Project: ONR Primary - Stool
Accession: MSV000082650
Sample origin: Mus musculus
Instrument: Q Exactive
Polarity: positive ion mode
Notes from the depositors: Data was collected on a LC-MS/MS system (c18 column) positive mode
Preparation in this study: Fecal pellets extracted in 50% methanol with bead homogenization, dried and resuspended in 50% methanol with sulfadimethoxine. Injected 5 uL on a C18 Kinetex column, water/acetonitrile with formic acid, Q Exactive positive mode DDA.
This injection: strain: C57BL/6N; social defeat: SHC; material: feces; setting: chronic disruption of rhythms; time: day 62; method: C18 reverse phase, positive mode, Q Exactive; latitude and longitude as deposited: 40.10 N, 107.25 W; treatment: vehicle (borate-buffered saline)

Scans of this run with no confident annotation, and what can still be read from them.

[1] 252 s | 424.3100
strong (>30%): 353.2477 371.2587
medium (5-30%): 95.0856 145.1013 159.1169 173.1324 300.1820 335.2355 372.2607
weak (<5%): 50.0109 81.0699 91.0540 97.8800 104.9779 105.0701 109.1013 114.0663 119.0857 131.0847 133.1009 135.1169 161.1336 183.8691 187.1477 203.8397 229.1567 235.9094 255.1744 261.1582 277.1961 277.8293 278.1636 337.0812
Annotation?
Fragments with one fitting formula: 173.1324 C13H17+, 145.1013 C11H13+, 95.0856 C7H11+. No formula scored well. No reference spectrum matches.

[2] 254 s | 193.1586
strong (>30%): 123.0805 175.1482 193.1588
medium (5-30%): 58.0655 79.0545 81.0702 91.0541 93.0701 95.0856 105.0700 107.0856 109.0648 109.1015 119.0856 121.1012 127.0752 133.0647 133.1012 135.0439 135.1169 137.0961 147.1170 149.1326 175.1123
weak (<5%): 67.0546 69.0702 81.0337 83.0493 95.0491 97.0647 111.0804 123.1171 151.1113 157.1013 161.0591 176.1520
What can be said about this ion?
Precursor loses H2O to 175.1482, C2H6O to 147.1170, C4H8 to 137.0961. Peaks explained: 175.1482 C13H19+, 133.1012 C10H13+, 123.0805 C8H11O+. C13H21O+; most likely C13H20O as [M+H]+. No structure assigned. Confidence 0.77.
Ranked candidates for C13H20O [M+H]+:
beta-ionone, CC(=O)C=CC1=C(C)CCCC1(C)C (43%)
something else (57%)

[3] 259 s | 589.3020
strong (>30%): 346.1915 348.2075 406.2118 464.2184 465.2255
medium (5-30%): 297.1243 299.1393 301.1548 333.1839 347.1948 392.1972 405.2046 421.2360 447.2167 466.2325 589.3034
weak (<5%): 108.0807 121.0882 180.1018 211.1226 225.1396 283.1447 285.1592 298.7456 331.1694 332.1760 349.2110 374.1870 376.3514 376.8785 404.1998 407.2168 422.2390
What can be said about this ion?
Main product ions: 464.2184 C26H30N3O5+, 348.2075 C22H26N3O+, 346.1915 C22H24N3O+. C33H41N4O6+; most likely C33H40N4O6 as [M+H]+. No structure assigned. Confidence 0.84.
Ranked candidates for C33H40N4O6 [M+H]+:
CC=C1C(=CC2=NC(=Cc3[nH]c(CC4NC(=O)C(CC)=C4C)c(C)c3CCC(=O)O)C(CCC(=O)O)=C2C)NC(=O)C1C (in silico) (10%)
something else (90%)

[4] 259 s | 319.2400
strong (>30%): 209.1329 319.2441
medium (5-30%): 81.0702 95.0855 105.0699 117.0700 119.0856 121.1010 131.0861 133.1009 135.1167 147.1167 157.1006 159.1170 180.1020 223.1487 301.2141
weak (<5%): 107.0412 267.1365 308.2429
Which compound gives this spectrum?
Fragments with one fitting formula: 121.1010 C9H13+, 95.0855 C7H11+, 81.0702 C6H9+. Tentative formulas, best first: C22H32Na+ (77% of fragment height). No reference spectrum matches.

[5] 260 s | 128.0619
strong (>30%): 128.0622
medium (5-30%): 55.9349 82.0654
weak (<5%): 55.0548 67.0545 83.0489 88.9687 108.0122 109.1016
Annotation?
No formula scored well. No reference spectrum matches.

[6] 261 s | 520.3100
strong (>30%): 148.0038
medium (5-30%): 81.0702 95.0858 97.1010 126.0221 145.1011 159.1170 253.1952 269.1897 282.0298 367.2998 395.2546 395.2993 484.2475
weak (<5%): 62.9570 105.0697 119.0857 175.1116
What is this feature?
Fragments with one fitting formula: 159.1170 C12H15+, 95.0858 C7H11+, 81.0702 C6H9+. No formula scored well. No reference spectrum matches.

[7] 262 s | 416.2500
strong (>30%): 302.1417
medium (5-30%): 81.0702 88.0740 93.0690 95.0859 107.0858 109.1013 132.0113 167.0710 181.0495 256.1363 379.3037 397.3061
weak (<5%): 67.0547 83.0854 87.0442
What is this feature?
Fragments with one fitting formula: 167.0710 C9H11O3+, 95.0859 C7H11+, 81.0702 C6H9+. No formula scored well. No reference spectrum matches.

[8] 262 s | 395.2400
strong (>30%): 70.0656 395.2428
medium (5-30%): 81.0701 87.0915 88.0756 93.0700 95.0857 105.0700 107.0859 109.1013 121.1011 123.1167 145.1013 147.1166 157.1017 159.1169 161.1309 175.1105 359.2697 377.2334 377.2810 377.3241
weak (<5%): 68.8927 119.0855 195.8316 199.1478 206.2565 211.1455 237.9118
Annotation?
Fragments with one fitting formula: 147.1166 C11H15+, 95.0857 C7H11+, 70.0656 C4H8N+. Commonly read as 70.0656 (proline immonium), though other structures fit. No formula scored well. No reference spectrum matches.

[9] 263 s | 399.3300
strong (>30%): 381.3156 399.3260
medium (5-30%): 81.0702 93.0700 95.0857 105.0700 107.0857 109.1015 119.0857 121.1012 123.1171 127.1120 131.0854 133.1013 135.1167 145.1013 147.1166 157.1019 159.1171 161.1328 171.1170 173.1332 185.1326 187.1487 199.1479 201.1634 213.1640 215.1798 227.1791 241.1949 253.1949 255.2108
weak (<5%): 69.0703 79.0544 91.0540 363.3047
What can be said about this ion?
Fragments with one fitting formula: 159.1171 C12H15+, 145.1013 C11H13+, 81.0702 C6H9+. No formula scored well. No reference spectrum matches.

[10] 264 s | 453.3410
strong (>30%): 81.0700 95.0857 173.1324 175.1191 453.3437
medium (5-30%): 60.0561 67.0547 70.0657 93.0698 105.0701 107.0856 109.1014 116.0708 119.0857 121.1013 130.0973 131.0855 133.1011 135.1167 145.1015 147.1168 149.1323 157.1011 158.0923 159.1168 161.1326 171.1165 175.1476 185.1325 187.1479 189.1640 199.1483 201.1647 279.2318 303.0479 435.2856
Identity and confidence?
Fragments with one fitting formula: 173.1324 C13H17+, 95.0857 C7H11+, 81.0700 C6H9+. No formula scored well. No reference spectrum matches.

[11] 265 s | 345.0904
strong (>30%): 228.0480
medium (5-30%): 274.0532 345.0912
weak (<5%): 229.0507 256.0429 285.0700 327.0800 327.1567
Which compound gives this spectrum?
Tentative formulas, best first: C17H17N2O4S+ (95% of fragment height); C11H18N2NaO9+ (86% of fragment height). If right, neutral C17H16N2O4S, [M+H]+. Assuming C17H17N2O4S+: peaks explained: 274.0532 C14H12NO3S+, 256.0429 C14H10NO2S+, 228.0480 C13H10NOS+. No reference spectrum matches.

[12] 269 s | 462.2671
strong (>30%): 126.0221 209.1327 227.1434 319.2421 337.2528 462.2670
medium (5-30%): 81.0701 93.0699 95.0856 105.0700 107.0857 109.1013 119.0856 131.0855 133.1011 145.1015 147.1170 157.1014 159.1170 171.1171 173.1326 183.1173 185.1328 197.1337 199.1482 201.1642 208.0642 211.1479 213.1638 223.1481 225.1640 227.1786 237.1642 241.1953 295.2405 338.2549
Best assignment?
Fragments: 337.2528 C24H33O+, 319.2421 C24H31+, 227.1434 C16H19O+, 209.1327 C16H17+, 208.0642 C7H14NO4S+, 126.0221 C2H8NO3S+. Ion formula probably C26H40NO4S+. Confidence 0.64.

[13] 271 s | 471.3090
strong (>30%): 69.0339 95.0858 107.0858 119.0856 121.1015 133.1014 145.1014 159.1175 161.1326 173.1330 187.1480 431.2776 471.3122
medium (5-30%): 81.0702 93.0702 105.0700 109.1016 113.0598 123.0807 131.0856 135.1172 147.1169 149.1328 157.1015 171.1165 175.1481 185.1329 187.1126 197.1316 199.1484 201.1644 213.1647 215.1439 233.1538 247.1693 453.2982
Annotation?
Precursor loses H2O to 453.2982. C29H43O5+; most likely C29H42O5 as [M+H]+. No structure assigned. This scan alone may not settle the call. Confidence 0.74.

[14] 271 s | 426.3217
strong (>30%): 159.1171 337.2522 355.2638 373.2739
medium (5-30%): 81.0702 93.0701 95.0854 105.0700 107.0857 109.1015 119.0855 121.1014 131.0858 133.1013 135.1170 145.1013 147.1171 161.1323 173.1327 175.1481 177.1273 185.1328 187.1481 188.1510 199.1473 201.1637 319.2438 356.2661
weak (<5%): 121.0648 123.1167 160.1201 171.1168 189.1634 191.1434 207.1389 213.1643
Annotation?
Assigned ions: 373.2739 C24H37O3+, 355.2638 C24H35O2+, 337.2522 C24H33O+, 159.1171 C12H15+. [M+NH4]+ of C24H40O5, probably Muricholic acid, CC(CCC(=O)O)C1CCC2C3C(O)C(O)C4CC(O)CCC4(C)C3CCC12C. Class: Steroids and steroid derivatives. Confidence 0.72.
Ranked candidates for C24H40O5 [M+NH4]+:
Muricholic acid, CC(CCC(=O)O)C1CCC2C3C(O)C(O)C4CC(O)CCC4(C)C3CCC12C (72%)
CC(CCC(=O)O)C1CCC2C3C(O)CC4CC(O)CCC4(C)C3C(O)CC12C (5%)
something else (23%)

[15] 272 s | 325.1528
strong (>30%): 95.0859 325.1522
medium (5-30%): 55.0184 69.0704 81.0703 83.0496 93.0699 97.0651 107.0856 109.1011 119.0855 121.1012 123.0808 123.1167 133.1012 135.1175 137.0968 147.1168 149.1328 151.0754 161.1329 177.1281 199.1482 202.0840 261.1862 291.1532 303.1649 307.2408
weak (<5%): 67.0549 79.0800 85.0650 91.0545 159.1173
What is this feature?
Tentatively CCC1=C(C)C(=O)NC1=Cc1[nH]c(C)c(CCC(=O)O)c1C or a related isomer (C17H22N2O3, [M+Na]+). Another ion of the same compound would help confirm this. Confidence 0.50.

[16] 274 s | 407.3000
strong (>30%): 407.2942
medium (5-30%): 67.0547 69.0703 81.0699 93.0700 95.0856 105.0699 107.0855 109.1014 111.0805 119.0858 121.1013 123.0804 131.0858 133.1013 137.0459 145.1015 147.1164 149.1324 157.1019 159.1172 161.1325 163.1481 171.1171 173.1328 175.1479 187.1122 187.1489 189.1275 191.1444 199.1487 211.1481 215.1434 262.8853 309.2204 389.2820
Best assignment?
Fragments with one fitting formula: 173.1328 C13H17+, 119.0858 C9H11+, 107.0855 C8H11+. No formula scored well. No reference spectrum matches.
